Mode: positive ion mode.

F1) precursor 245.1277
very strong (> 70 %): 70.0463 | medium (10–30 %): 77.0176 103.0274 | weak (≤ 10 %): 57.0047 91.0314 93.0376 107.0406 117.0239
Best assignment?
Tentative composition C14H17N2O2+. A better scan would help confirm this. Some main peaks are unassigned, so the spectrum may be mixed. Retention time: 80 s.

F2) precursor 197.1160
very strong (> 70 %): 51.0212 [C4H3+] 65.0379 [C5H5+] 77.0376 [C6H5+] | strong (30–70 %): 91.0540 [C7H7+] 190.1544 | medium (10–30 %): 63.0223 [C5H3+] 79.0560 92.0589 103.0530 [C8H7+] 104.0564 117.0700 [C9H9+] | weak (≤ 10 %): 53.0370 [C4H5+] 57.0328 [C3H5O+] 64.0294 78.0489 93.0667 114.0422 115.0538 [C9H7+]
Best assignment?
Ion C11H17O3+, likely [M+H]+ of C11H16O3; structure open. (p = 0.82). Retention time: 85 s.

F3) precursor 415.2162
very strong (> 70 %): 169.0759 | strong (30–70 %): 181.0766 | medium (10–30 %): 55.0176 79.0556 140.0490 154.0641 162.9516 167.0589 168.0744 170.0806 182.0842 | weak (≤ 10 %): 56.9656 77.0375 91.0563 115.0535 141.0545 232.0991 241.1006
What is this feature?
Low-mass fragments fit 55.0176 C3H3O+. No confident formula. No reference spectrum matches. Retention time: 89 s.

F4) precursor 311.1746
very strong (> 70 %): 154.0527 181.0639 [C13H9O+] | strong (30–70 %): 115.0421 155.0583 182.0697 | medium (10–30 %): 127.0397 128.0356 129.0457 [C8H5N2+] 130.0512 167.0560 168.0549 183.0774 195.0778 [C14H11O+] | weak (≤ 10 %): 55.0460 91.0410 126.0383 140.0402 169.0606
What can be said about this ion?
Ion C19H23N2O2+, likely [M+H]+ of C19H22N2O2; structure open. (p = 0.78). Retention time: 91 s.

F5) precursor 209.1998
very strong (> 70 %): 55.0542 [C4H7+] | medium (10–30 %): 53.0395 [C4H5+] 56.0549 | weak (≤ 10 %): 56.0625 77.0365
What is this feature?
Ion C13H25N2+, likely [M+H]+ of C13H24N2; structure open. (p = 0.70). Retention time: 95 s.
Candidates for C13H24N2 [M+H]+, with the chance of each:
  N,N'-dicyclohexylmethanimidamide, C(=NC1CCCCC1)NC1CCCCC1: 0.15
  not listed: 0.85

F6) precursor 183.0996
very strong (> 70 %): 51.0231 [C4H3+] | strong (30–70 %): 53.0016 [C3HO+] 63.0238 [C5H3+] 77.0376 [C6H5+] | medium (10–30 %): 52.0276 53.0389 [C4H5+] 64.0303 65.0405 67.0162 [C4H3O+] 68.0255 79.0536 [C6H7+] 89.0357 | weak (≤ 10 %): 55.0167 [C3H3O+] 62.0135 76.0294 129.0567
Which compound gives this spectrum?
Tentative composition C10H15O3+. (p = 0.50). Retention time: 97 s.

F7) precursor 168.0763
very strong (> 70 %): 63.0240 [C5H3+] 64.0272 | strong (30–70 %): 55.0544 [C4H7+] 68.0252 | medium (10–30 %): 51.0221 [C4H3+] 53.0016 [C3HO+] 77.0339 78.0414 82.0357 89.0359 [C2H5N2O2+] 115.0509 [C4H7N2O2+] | weak (≤ 10 %): 56.0159 72.0431 [C3H6NO+] 74.0134 98.0157
Which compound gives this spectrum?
Tentative composition C7H10N3O2+. A better scan would help confirm this. (p = 0.79). Retention time: 99 s.
Candidates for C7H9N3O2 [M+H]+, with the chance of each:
  (4-methyl-3-nitrophenyl)hydrazine, Cc1ccc(NN)cc1[N+](=O)[O-]: 0.04
  N-amino-N-benzylnitramide, NN(Cc1ccccc1)[N+](=O)[O-]: 0.03
  prop-2-ynyl 2-azidobutanoate, C#CCOC(=O)C(CC)N=[N+]=[N-]: 0.03
  not listed: 0.90

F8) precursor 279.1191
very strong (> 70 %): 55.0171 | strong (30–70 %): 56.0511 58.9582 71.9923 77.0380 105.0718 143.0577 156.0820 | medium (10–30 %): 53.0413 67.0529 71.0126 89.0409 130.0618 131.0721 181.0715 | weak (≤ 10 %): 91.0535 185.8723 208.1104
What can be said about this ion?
Low-mass fragments fit 71.0126 C3H3O2+, 55.0171 C3H3O+. No confident formula. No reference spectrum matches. Retention time: 100 s.

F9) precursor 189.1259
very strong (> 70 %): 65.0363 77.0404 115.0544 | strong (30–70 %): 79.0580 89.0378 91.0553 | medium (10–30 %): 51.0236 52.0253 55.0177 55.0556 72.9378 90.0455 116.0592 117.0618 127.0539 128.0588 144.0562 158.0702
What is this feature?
Low-mass fragments fit 115.0544 C9H7+, 55.0556 C4H7+, 55.0177 C3H3O+, 51.0236 C4H3+. No confident formula. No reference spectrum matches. Retention time: 101 s.

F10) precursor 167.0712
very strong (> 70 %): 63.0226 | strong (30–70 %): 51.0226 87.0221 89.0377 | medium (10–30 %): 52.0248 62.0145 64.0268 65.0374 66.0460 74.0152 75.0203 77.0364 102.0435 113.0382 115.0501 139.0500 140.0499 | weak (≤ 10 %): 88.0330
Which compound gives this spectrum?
Tentative formulas, best first: C9H11O3+, score 0.27. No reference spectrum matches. Retention time: 105 s.

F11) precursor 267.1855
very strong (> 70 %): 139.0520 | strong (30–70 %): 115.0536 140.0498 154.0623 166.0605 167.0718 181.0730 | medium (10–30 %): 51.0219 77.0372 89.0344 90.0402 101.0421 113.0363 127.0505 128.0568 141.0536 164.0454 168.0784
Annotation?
Likely calcium adduct ion: CaC14H29NO+. (p = 0.55). Retention time: 107 s.

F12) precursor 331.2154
very strong (> 70 %): 158.0950 [C11H12N+] | strong (30–70 %): 171.1022 299.1500 | medium (10–30 %): 65.0390 [C5H5+] 143.0713 144.0766 156.0788 [C11H10N+] 157.0851 159.0959 160.0993 168.0789 [C12H10N+] 170.0976 [C12H12N+] 242.0943 258.1262 [C19H16N+] 284.1330 285.1377 286.1369 300.1518
What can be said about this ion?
Tentatively CN1C(=CC2=[N+](C)c3ccccc3C2(C)C)C(C)(C)c2ccccc21 (C23H27N2, [M]+). (p = 0.57). Retention time: 109 s.
Candidates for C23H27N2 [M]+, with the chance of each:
  CN1C(=CC2=[N+](C)c3ccccc3C2(C)C)C(C)(C)c2ccccc21: 0.57
  not listed: 0.43

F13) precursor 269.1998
very strong (> 70 %): 80.0484 [C5H6N+] 107.0595 [C6H7N2+] | medium (10–30 %): 53.0376 [C4H5+] 63.0229 [C5H3+] 66.0459 77.0381 [C6H5+ phenyl] 78.0329 [C5H4N+] 81.0551 93.0574 166.0612 167.0702 168.0729 183.0861 | weak (≤ 10 %): 67.0418 91.0523 [C7H7+] 129.0657 139.0603 141.0550
Identity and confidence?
[M+H]+ of C18H24N2, probably 6PPD, CC(C)CC(C)Nc1ccc(Nc2ccccc2)cc1. Class: Organonitrogen compounds. (p = 0.86). Retention time: 111 s.
Candidates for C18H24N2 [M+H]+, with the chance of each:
  6PPD, CC(C)CC(C)Nc1ccc(Nc2ccccc2)cc1: 0.86
  4-N-hexan-2-yl-1-N-phenylbenzene-1,4-diamine, CCCCC(C)Nc1ccc(Nc2ccccc2)cc1: 0.04
  not listed: 0.10

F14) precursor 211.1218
very strong (> 70 %): 51.0211 [C4H3+] 65.0384 [C5H5+] 77.0383 [C6H5+] | strong (30–70 %): 91.0530 [C7H7+] 113.0352 114.0446 139.0544 [C11H7+] 140.0534 166.0606 167.0712 | medium (10–30 %): 52.0196 [C3H2N+] 78.0317 99.0204 115.0514 116.0548 117.0524 127.0545 [C10H7+] 129.0551
Annotation?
Ion C14H15N2+, likely [M+H]+ of C14H14N2; structure open. (p = 0.87). Retention time: 114 s.
Candidates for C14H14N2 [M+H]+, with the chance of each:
  N,N-diphenylaziridin-1-amine, c1ccc(N(c2ccccc2)N2CC2)cc1: 0.07
  2-ethenyl-1,1-diphenylhydrazine, C=CNN(c1ccccc1)c1ccccc1: 0.05
  not listed: 0.88

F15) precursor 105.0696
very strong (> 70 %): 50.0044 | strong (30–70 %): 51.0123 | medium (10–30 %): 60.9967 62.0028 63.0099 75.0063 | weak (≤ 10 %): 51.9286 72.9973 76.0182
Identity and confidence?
Tentative composition C8H9+. A better scan would help confirm this. Some main peaks are unassigned, so the spectrum may be mixed. Retention time: 119 s.

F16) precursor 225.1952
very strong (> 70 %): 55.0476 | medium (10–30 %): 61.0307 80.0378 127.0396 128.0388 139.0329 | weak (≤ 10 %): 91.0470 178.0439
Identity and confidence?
The ion is C13H25N2O+. A better scan would help confirm this. Some main peaks are unassigned, so the spectrum may be mixed. Retention time: 122 s.

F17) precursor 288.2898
very strong (> 70 %): 57.0691 [C4H9+] | strong (30–70 %): 55.0542 [C4H7+] 70.0636 [C4H8N+] | medium (10–30 %): 54.0349 [C3H4N+] 55.0412 58.0716 68.0481 [C4H6N+] 71.0672 | weak (≤ 10 %): 56.0476 [C3H6N+] 60.0419 81.0675 114.0256
What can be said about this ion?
Tentative composition C17H38NO2+. (p = 0.72). Retention time: 126 s.
Candidates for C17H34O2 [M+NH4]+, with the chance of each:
  Isopropyl myristate, CCCCCCCCCCCCCC(=O)OC(C)C: 0.14
  Ethyl pentadecanoate, CCCCCCCCCCCCCCC(=O)OCC: 0.05
  Nonyl octanoate, CCCCCCCCCOC(=O)CCCCCCC: 0.04
  not listed: 0.77

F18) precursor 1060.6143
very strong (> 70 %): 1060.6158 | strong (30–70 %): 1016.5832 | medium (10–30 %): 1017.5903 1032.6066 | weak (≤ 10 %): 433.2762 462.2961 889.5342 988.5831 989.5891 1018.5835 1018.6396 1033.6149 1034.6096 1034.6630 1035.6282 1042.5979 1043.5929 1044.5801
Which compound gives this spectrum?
Mass differences fit NH3 to 1043.5929, H2O to 1042.5979. No confident formula. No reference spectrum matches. Retention time: 129 s.

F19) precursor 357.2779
very strong (> 70 %): 55.0546 [C4H7+] 79.0534 [C6H7+] 91.0541 [C7H7+] | strong (30–70 %): 67.0535 [C5H7+] 77.0380 [C6H5+] 81.0694 [C6H9+] 93.0673 95.0837 [C7H11+] 105.0686 [C8H9+] | medium (10–30 %): 53.0376 [C4H5+] 92.0569 96.0898 103.0527 [C8H7+] 109.0998 [C8H13+] 117.0705 [C9H9+] 119.0832 129.0719 145.1035
What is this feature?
Tentative composition C24H37O2+. (p = 0.56). Retention time: 133 s.

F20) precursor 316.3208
very strong (> 70 %): 57.0690 [C4H9+] 70.0650 [C4H8N+] | medium (10–30 %): 56.0505 [C3H6N+] | weak (≤ 10 %): 55.0536 [C4H7+] 62.0585 [C2H8NO+] 68.0491 [C4H6N+] 69.0692 71.0676 88.0741 [C4H10NO+]
What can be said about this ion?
[M+H]+ of C19H41NO2; a weak lead is 2-[2-hydroxyethyl(pentadecyl)amino]ethanol, CCCCCCCCCCCCCCCN(CCO)CCO or something close to it. Class: Organonitrogen compounds. (p = 0.55). Retention time: 143 s.
Candidates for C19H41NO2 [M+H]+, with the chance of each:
  2-[2-hydroxyethyl(pentadecyl)amino]ethanol, CCCCCCCCCCCCCCCN(CCO)CCO: 0.55
  not listed: 0.45

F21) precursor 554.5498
very strong (> 70 %): 57.0692 [C4H9+] | strong (30–70 %): 70.0641 88.0754 | medium (10–30 %): 55.0543 [C4H7+] 71.0846 [C5H11+] 102.0882 | weak (≤ 10 %): 57.0330 58.0621 58.0747 62.0582 67.0557 73.0274 [C3H5O2+] 81.0804 82.0746 83.0860 [C6H11+] 85.1007 [C6H13+] 89.0767 106.0875
What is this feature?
Tentative composition C35H72NO3+. (p = 0.88). Retention time: 145 s.

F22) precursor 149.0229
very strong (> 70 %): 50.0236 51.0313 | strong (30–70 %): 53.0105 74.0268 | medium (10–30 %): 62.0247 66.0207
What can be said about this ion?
Tentative composition C8H5O3+. Some main peaks are unassigned, so the spectrum may be mixed. Retention time: 153 s.

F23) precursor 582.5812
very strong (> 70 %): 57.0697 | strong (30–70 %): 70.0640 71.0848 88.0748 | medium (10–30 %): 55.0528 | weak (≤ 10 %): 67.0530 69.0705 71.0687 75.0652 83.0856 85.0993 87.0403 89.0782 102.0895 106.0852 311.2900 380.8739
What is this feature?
Tentative formulas, best first: C37H76NO3+, score 0.80. If right, neutral C37H75NO3, [M+H]+. Assuming C37H76NO3+: peaks explained: 106.0852 C4H12NO2+, 88.0748 C4H10NO+, 85.0993 C6H13+, 83.0856 C6H11+, 71.0848 C5H11+, 70.0640 C4H8N+, 69.0705 C5H9+, 67.0530 C5H7+, 57.0697 C4H9+, 55.0528 C4H7+. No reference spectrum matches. Retention time: 173 s.

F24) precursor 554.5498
very strong (> 70 %): 57.0698 [C4H9+] | strong (30–70 %): 70.0643 88.0747 | medium (10–30 %): 55.0534 [C4H7+] 58.0660 69.0690 [C5H9+] 71.0852 [C5H11+] 85.1007 [C6H13+] 102.0907 | weak (≤ 10 %): 67.0525 [C5H7+] 72.0815 74.0618 81.0726 93.0691 [C7H9+] 95.0854 [C7H11+] 284.2626 311.2916 [C20H39O2+] 466.0219
Annotation?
Tentative composition C35H72NO3+. (p = 0.88). Retention time: 176 s.

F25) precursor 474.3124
very strong (> 70 %): 57.0696 [C4H9+] | medium (10–30 %): 77.0380 [C6H5+] 91.0539 [C7H7+] 156.0201 250.0617 | weak (≤ 10 %): 58.0725 79.0524 95.0475 105.0675 132.0908 147.1148 [C11H15+] 174.0282 215.0237 251.0619
What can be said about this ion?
Tentative composition C28H45NO3P+. (p = 0.79). Retention time: 177 s.
Candidates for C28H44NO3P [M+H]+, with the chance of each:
  CC(C)(C)c1ccc(OP(N)(=O)Oc2ccc(C(C)(C)C)cc2C(C)(C)C)c(C(C)(C)C)c1 (in silico): 0.15
  not listed: 0.85

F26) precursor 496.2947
very strong (> 70 %): 57.0695 [C4H9+] | medium (10–30 %): 55.0537 [C4H7+] 57.0306 58.0657 [C3H8N+] 67.0530 69.0726 82.0730 95.0844 106.0830 255.2273 | weak (≤ 10 %): 68.0486 [C4H6N+] 70.0641 [C4H8N+] 71.0895 72.0843 88.0733 139.1328 208.0987 218.1212
Identity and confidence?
Tentative composition C28H44NNaO3P+. This ion alone may not settle the call. (p = 0.78). Retention time: 179 s.

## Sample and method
Species: Antarctic bacteria
Mass spectrometer: Agilent QTOF
Run details: medium: CGA
Dataset: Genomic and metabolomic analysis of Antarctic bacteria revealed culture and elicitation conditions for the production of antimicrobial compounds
Tags: Metabolome, Antarctic, Bacteria
